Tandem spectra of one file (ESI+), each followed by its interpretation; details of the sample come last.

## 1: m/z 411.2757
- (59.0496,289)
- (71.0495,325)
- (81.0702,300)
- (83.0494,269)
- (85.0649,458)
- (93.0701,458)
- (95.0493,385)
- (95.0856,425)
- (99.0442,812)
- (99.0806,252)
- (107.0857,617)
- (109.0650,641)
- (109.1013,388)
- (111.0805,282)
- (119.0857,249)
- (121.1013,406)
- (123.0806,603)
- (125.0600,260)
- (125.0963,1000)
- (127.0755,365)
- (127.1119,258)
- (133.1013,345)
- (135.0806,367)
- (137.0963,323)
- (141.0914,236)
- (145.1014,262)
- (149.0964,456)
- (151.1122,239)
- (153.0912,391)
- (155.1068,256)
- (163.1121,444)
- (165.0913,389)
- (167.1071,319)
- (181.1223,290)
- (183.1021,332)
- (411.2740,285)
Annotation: Fragments with one fitting formula: 145.1014 C11H13+, 133.1013 C10H13+, 119.0857 C9H11+, 109.1013 C8H13+, 107.0857 C8H11+, 95.0856 C7H11+, 93.0701 C7H9+, 81.0702 C6H9+, 59.0496 C3H7O+. Tentative formulas, best first: C23H39O6+ (score 0.45, explains 100%). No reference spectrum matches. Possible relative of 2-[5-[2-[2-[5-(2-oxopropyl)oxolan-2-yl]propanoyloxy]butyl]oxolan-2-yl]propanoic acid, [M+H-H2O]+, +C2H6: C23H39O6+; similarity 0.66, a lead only. RT = 158 s

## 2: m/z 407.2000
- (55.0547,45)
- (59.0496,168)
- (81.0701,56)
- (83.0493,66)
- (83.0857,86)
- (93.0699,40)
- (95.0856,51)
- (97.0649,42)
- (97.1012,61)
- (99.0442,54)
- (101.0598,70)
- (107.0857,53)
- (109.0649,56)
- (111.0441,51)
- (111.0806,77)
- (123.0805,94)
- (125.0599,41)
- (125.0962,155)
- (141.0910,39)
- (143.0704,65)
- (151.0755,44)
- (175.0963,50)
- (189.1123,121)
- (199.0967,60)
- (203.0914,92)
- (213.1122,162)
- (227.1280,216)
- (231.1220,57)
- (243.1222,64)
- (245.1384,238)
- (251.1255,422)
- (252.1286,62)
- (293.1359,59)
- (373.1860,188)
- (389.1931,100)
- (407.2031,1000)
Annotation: Fragments with one fitting formula: 107.0857 C8H11+, 97.1012 C7H13+, 95.0856 C7H11+, 93.0699 C7H9+, 83.0857 C6H11+, 81.0701 C6H9+, 59.0496 C3H7O+, 55.0547 C4H7+. Tentative formulas, best first: C17H31N2O9+ (score 0.24, explains 90%). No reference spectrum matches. RT = 155 s

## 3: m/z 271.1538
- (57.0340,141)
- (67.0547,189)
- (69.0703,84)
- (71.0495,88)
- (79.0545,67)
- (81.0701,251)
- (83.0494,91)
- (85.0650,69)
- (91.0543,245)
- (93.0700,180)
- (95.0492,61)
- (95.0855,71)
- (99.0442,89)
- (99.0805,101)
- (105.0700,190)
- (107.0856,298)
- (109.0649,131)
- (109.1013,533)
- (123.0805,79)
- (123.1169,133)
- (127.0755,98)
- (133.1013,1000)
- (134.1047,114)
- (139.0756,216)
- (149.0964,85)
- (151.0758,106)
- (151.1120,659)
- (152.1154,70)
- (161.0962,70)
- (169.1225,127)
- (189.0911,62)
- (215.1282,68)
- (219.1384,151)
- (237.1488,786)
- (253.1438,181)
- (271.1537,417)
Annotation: Best ion formula, uncertain: C14H23O5+. This scan alone may not settle the call. RT = 152 s.
Peak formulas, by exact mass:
57.0340: C3H5O+
67.0547: C5H7+
69.0703: C5H9+
71.0495: C4H7O+
79.0545: C6H7+
81.0701: C6H9+
83.0494: C5H7O+
85.0650: C5H9O+
91.0543: C7H7+
93.0700: C7H9+
95.0492: C6H7O+
95.0855: C7H11+
99.0442: C5H7O2+
99.0805: C6H11O+
105.0700: C8H9+
107.0856: C8H11+
109.0649: C7H9O+
109.1013: C8H13+
123.1169: C9H15+
127.0755: C7H11O2+
133.1013: C10H13+
139.0756: C8H11O2+
149.0964: C10H13O+
151.0758: C9H11O2+
151.1120: C10H15O+
161.0962: C11H13O+
169.1225: C10H17O2+
189.0911: C12H13O2+
215.1282: C11H19O4+
253.1438: C14H21O4+
271.1537: C14H23O5+ precursor

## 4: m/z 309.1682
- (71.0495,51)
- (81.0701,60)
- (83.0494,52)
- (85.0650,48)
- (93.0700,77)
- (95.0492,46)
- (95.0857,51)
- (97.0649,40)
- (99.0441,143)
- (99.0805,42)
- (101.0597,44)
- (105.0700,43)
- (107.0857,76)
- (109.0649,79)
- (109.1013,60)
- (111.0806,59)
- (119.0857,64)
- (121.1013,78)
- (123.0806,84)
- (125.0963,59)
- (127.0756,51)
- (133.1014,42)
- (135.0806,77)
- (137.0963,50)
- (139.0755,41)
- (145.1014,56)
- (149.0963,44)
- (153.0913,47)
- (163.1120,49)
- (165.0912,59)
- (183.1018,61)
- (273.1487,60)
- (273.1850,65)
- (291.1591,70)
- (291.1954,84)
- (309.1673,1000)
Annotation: Neutral losses: H2O to 291.1591, 2 H2O to 273.1487, C6H10O4 to 163.1120. Fragments with one fitting formula: 145.1014 C11H13+, 133.1014 C10H13+, 119.0857 C9H11+, 109.1013 C8H13+, 107.0857 C8H11+, 105.0700 C8H9+, 95.0857 C7H11+, 93.0700 C7H9+, 81.0701 C6H9+. No formula scored well. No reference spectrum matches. RT = 154 s

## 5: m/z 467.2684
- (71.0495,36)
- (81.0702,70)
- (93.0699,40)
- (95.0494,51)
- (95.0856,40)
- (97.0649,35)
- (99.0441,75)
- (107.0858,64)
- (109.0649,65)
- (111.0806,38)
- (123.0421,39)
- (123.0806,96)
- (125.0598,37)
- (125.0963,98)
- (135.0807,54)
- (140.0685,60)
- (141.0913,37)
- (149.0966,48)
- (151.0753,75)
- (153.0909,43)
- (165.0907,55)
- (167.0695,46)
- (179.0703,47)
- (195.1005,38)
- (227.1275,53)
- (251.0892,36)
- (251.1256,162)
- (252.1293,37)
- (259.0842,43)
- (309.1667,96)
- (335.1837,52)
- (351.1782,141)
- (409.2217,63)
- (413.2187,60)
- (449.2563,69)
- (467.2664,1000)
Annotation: Neutral losses: H2O to 449.2563. Fragments with one fitting formula: 107.0858 C8H11+, 95.0856 C7H11+, 93.0699 C7H9+, 81.0702 C6H9+. Tentative formulas, best first: C23H39N4O4S+ (score 0.12, explains 91%). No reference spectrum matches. RT = 151 s

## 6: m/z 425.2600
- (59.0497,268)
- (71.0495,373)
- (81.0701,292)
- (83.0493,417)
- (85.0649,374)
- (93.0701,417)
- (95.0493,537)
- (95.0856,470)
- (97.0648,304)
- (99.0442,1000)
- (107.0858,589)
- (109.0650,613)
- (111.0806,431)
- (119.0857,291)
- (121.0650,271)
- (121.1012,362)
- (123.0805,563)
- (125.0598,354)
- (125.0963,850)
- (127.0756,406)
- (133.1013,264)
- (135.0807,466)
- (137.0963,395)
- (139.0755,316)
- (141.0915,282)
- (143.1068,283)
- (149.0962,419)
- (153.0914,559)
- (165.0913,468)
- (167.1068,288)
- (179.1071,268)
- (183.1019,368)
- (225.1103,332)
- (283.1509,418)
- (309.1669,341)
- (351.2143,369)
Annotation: Fragments with one fitting formula: 133.1013 C10H13+, 119.0857 C9H11+, 107.0858 C8H11+, 95.0856 C7H11+, 93.0701 C7H9+, 81.0701 C6H9+, 59.0497 C3H7O+. No formula scored well. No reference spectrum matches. RT = 153 s

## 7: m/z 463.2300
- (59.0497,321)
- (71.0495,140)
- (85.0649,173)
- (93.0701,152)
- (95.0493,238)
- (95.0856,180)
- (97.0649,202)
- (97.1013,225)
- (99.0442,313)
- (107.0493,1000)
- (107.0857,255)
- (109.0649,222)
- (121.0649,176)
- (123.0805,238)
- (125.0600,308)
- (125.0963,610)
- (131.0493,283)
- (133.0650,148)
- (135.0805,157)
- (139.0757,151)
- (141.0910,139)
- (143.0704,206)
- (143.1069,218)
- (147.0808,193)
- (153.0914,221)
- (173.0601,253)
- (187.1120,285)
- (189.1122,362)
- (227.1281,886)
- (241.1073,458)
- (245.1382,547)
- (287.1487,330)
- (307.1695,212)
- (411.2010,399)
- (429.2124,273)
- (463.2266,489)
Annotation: Fragments with one fitting formula: 107.0857 C8H11+, 97.1013 C7H13+, 95.0856 C7H11+, 93.0701 C7H9+, 59.0497 C3H7O+. Tentative formulas, best first: C20H35N2O10+ (score 0.10, explains 96%). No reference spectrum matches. RT = 152 s

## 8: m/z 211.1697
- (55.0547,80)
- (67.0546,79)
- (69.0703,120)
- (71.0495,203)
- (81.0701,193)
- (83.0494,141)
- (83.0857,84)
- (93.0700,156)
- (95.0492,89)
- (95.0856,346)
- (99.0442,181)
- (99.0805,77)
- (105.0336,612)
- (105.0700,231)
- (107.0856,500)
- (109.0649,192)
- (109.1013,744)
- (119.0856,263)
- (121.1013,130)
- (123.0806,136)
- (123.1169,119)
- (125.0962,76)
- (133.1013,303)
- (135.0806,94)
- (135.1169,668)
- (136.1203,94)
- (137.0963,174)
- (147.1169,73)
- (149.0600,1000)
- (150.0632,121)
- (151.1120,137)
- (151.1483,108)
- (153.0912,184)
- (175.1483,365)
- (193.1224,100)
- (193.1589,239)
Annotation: C13H23O2+; most likely C13H22O2 as [M+H]+. No structure assigned. RT = 156 s.
Peak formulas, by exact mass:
55.0547: C4H7+
67.0546: C5H7+
69.0703: C5H9+
71.0495: C4H7O+
81.0701: C6H9+
83.0494: C5H7O+
83.0857: C6H11+
93.0700: C7H9+
95.0492: C6H7O+
95.0856: C7H11+
99.0442: C5H7O2+
99.0805: C6H11O+
105.0700: C8H9+
107.0856: C8H11+
109.0649: C7H9O+
109.1013: C8H13+
123.1169: C9H15+
133.1013: C10H13+
135.1169: C10H15+
137.0963: C9H13O+
147.1169: C11H15+
151.1120: C10H15O+
151.1483: C11H19+
153.0912: C9H13O2+
175.1483: C13H19+
193.1589: C13H21O+

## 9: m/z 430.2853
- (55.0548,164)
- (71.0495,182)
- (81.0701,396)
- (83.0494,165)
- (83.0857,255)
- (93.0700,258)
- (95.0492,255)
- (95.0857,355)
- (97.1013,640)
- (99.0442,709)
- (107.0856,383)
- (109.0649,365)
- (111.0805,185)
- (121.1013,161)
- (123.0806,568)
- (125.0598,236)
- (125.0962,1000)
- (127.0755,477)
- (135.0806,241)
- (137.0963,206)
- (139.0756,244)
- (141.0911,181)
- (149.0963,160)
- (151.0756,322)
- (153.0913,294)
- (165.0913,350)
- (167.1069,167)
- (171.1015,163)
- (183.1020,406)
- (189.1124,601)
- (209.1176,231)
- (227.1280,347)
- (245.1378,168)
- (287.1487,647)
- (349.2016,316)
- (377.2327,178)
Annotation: Fragments with one fitting formula: 107.0856 C8H11+, 97.1013 C7H13+, 95.0857 C7H11+, 93.0700 C7H9+, 83.0857 C6H11+, 81.0701 C6H9+, 55.0548 C4H7+. No formula scored well. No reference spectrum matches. RT = 157 s

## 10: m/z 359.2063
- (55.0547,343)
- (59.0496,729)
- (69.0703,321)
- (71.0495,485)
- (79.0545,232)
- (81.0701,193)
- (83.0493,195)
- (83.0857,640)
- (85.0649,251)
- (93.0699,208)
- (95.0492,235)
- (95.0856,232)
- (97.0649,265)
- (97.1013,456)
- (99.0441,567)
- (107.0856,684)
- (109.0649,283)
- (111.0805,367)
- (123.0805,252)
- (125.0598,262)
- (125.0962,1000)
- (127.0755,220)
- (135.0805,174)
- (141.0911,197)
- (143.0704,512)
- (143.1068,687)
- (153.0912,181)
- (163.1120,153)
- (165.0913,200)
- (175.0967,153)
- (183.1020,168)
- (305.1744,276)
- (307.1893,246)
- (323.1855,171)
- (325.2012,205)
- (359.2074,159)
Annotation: C18H31O7+; most likely C18H30O7 as [M+H]+. No structure assigned. RT = 156 s.
Peak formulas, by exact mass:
55.0547: C4H7+
59.0496: C3H7O+
69.0703: C5H9+
71.0495: C4H7O+
79.0545: C6H7+
81.0701: C6H9+
83.0493: C5H7O+
83.0857: C6H11+
85.0649: C5H9O+
93.0699: C7H9+
95.0492: C6H7O+
95.0856: C7H11+
97.0649: C6H9O+
97.1013: C7H13+
99.0441: C5H7O2+
107.0856: C8H11+
109.0649: C7H9O+
111.0805: C7H11O+
125.0598: C7H9O2+
127.0755: C7H11O2+
141.0911: C8H13O2+
143.0704: C7H11O3+
143.1068: C8H15O2+
153.0912: C9H13O2+
163.1120: C11H15O+
165.0913: C10H13O2+
175.0967: C8H15O4+
183.1020: C10H15O3+
305.1744: C18H25O4+
323.1855: C18H27O5+
359.2074: C18H31O7+ precursor

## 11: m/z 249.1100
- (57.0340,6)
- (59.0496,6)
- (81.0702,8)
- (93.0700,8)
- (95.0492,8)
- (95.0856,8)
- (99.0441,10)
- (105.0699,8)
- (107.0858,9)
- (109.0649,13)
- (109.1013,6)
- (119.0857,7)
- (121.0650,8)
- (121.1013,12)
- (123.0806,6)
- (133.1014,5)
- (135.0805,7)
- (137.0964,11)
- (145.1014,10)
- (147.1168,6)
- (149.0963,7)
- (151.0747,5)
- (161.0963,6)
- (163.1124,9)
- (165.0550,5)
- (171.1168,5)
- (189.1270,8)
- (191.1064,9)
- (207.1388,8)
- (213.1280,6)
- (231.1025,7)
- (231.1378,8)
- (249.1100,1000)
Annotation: C12H18NaO4+; most likely C12H18O4 as [M+Na]+. No structure assigned. This scan alone may not settle the call. RT = 158 s.
Peak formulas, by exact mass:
57.0340: C3H5O+
59.0496: C3H7O+
81.0702: C6H9+
93.0700: C7H9+
95.0492: C6H7O+
95.0856: C7H11+
99.0441: C5H7O2+
105.0699: C8H9+
107.0858: C8H11+
109.0649: C7H9O+
109.1013: C8H13+
119.0857: C9H11+
121.0650: C8H9O+
133.1014: C10H13+
137.0964: C9H13O+
145.1014: C11H13+
147.1168: C11H15+
149.0963: C10H13O+
151.0747: C9H11O2+
161.0963: C11H13O+
163.1124: C11H15O+
165.0550: C9H9O3+
191.1064: C12H15O2+
249.1100: C12H18NaO4+ precursor

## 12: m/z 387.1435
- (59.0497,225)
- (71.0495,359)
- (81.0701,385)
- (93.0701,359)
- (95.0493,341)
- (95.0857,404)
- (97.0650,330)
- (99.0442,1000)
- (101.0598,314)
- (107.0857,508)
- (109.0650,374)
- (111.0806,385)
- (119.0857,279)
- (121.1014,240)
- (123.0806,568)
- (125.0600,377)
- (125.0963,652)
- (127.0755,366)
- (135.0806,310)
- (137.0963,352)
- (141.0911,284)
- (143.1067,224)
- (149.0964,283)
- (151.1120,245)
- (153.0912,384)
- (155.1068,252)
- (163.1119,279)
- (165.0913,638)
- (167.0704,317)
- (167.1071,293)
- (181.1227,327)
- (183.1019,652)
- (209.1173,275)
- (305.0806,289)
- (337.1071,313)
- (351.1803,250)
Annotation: Best ion formula, uncertain: C21H23O7+. RT = 159 s.
Peak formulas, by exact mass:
59.0497: C3H7O+
71.0495: C4H7O+
81.0701: C6H9+
93.0701: C7H9+
95.0493: C6H7O+
95.0857: C7H11+
97.0650: C6H9O+
99.0442: C5H7O2+
101.0598: C5H9O2+
107.0857: C8H11+
109.0650: C7H9O+
111.0806: C7H11O+
119.0857: C9H11+
125.0600: C7H9O2+
127.0755: C7H11O2+
137.0963: C9H13O+
141.0911: C8H13O2+
143.1067: C8H15O2+
149.0964: C10H13O+
151.1120: C10H15O+
153.0912: C9H13O2+
155.1068: C9H15O2+
163.1119: C11H15O+
165.0913: C10H13O2+
167.0704: C9H11O3+
167.1071: C10H15O2+
181.1227: C11H17O2+
183.1019: C10H15O3+
209.1173: C12H17O3+
305.0806: C19H13O4+
337.1071: C20H17O5+

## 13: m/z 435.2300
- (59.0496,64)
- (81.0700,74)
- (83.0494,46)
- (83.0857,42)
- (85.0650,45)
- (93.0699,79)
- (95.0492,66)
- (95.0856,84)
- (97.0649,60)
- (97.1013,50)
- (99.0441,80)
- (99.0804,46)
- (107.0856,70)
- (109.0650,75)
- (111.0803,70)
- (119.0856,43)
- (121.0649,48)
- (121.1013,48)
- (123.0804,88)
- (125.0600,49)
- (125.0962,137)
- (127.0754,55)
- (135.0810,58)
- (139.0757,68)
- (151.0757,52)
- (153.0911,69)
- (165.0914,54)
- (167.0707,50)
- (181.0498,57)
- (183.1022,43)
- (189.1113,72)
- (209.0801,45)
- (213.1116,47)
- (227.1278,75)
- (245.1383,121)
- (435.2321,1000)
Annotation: Best ion formula, uncertain: C26H36KO3+. Another ion of the same compound would help confirm this. RT = 156 s.
Peak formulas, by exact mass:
59.0496: C3H7O+
81.0700: C6H9+
83.0494: C5H7O+
83.0857: C6H11+
85.0650: C5H9O+
93.0699: C7H9+
95.0492: C6H7O+
95.0856: C7H11+
97.0649: C6H9O+
97.1013: C7H13+
99.0441: C5H7O2+
99.0804: C6H11O+
107.0856: C8H11+
109.0650: C7H9O+
111.0803: C7H11O+
119.0856: C9H11+
121.0649: C8H9O+
125.0600: C7H9O2+
127.0754: C7H11O2+
139.0757: C8H11O2+
151.0757: C9H11O2+
153.0911: C9H13O2+
165.0914: C10H13O2+
167.0707: C9H11O3+
183.1022: C10H15O3+
435.2321: C26H36KO3+ precursor

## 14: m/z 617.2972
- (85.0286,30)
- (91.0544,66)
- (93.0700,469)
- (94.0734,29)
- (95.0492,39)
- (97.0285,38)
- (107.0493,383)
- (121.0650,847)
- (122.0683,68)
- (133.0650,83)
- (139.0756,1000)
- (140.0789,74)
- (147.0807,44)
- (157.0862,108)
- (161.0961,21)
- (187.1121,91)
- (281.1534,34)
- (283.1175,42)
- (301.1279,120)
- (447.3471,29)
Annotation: Best ion formula, uncertain: C33H45O11+. RT = 156 s.
Peak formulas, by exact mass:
91.0544: C7H7+
93.0700: C7H9+
107.0493: C7H7O+
121.0650: C8H9O+
133.0650: C9H9O+
139.0756: C8H11O2+
147.0807: C10H11O+
157.0862: C8H13O3+
187.1121: C13H15O+
283.1175: C14H19O6+
301.1279: C14H21O7+

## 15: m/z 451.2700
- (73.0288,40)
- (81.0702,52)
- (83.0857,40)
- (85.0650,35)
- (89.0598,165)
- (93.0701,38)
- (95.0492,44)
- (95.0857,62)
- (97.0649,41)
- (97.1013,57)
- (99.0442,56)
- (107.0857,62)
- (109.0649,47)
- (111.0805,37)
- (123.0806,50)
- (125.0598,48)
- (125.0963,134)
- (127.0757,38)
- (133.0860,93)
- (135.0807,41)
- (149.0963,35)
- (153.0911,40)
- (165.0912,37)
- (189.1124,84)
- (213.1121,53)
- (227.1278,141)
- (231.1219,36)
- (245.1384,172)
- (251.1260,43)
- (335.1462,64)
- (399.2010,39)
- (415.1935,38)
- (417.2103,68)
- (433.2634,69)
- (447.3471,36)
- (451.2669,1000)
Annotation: Best ion formula, uncertain: C25H39O7+. This scan alone may not settle the call. RT = 153 s.
Peak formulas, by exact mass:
73.0288: C3H5O2+
81.0702: C6H9+
83.0857: C6H11+
85.0650: C5H9O+
93.0701: C7H9+
95.0492: C6H7O+
95.0857: C7H11+
97.0649: C6H9O+
97.1013: C7H13+
99.0442: C5H7O2+
107.0857: C8H11+
109.0649: C7H9O+
111.0805: C7H11O+
125.0598: C7H9O2+
127.0757: C7H11O2+
149.0963: C10H13O+
153.0911: C9H13O2+
165.0912: C10H13O2+
189.1124: C9H17O4+
213.1121: C11H17O4+
227.1278: C12H19O4+
231.1219: C11H19O5+
245.1384: C12H21O5+
451.2669: C25H39O7+ precursor

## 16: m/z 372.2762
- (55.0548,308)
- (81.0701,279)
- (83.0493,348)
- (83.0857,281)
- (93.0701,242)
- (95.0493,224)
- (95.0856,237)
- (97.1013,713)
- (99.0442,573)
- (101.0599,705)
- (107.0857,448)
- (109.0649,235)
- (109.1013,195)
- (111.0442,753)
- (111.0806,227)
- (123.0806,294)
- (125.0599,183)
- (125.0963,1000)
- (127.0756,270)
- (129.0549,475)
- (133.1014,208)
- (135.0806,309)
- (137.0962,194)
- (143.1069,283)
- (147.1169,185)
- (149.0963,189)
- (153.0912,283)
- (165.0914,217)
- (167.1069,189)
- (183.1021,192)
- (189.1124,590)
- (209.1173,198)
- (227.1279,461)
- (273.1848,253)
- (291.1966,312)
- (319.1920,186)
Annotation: C20H38NO5+; most likely C20H34O5 as [M+NH4]+. No structure assigned. This scan alone may not settle the call. RT = 157 s.
Peak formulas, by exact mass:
55.0548: C4H7+
81.0701: C6H9+
83.0493: C5H7O+
83.0857: C6H11+
93.0701: C7H9+
95.0493: C6H7O+
95.0856: C7H11+
97.1013: C7H13+
99.0442: C5H7O2+
101.0599: C5H9O2+
107.0857: C8H11+
109.0649: C7H9O+
109.1013: C8H13+
111.0442: C6H7O2+
111.0806: C7H11O+
125.0599: C7H9O2+
127.0756: C7H11O2+
129.0549: C6H9O3+
133.1014: C10H13+
137.0962: C9H13O+
143.1069: C8H15O2+
147.1169: C11H15+
149.0963: C10H13O+
153.0912: C9H13O2+
165.0914: C10H13O2+
167.1069: C10H15O2+
183.1021: C10H15O3+
189.1124: C9H17O4+
227.1279: C12H19O4+
273.1848: C18H25O2+
291.1966: C18H27O3+

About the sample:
Organism or sample type: Homo sapiens
MS platform: Q Exactive
Extract: ethanol-water (9:1)
Method: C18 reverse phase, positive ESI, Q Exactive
Time: day 2
Material: arm skin swab
Keywords: SEED, untargeted metabolomics, fecal
Repository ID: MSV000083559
